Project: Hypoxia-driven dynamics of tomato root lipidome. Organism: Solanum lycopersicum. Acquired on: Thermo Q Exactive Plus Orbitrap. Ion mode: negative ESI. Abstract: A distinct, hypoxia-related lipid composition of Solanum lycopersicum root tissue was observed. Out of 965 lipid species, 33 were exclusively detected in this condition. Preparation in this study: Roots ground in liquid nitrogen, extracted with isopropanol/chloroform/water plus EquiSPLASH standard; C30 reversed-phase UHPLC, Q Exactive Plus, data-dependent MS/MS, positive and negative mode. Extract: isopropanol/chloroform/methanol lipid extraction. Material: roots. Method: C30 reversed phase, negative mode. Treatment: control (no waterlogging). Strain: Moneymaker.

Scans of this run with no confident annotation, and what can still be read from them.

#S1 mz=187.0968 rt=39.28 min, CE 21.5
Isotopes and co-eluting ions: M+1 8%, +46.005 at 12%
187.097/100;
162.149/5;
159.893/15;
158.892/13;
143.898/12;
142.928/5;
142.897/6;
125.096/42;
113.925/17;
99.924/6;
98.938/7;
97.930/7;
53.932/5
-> Reads as inorganic or metal-containing ion. This scan alone may not settle the call.

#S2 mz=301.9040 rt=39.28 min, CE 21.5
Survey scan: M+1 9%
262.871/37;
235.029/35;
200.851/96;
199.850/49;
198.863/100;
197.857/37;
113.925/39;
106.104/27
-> Reads as inorganic or metal-containing ion.

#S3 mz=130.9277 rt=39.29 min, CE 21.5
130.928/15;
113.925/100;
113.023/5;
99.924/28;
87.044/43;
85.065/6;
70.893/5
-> Reads as inorganic or metal-containing ion.

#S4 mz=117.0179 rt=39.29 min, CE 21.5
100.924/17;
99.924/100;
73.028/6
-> Reads as inorganic or metal-containing ion. The spectrum may be mixed.

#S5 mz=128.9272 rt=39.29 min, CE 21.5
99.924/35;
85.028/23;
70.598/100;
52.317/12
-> Reads as inorganic or metal-containing ion. This scan alone may not settle the call. The spectrum may be mixed.

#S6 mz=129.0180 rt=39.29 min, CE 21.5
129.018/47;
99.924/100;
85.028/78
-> Reads as inorganic or metal-containing ion. This scan alone may not settle the call. The spectrum may be mixed.

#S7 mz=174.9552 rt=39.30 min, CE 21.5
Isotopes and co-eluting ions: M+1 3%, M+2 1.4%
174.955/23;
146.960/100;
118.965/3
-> Reads as inorganic or metal-containing ion. This scan alone may not settle the call.

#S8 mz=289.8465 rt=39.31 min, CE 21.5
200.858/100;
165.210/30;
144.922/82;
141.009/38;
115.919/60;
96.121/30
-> Reads as inorganic or metal-containing ion. This scan alone may not settle the call.
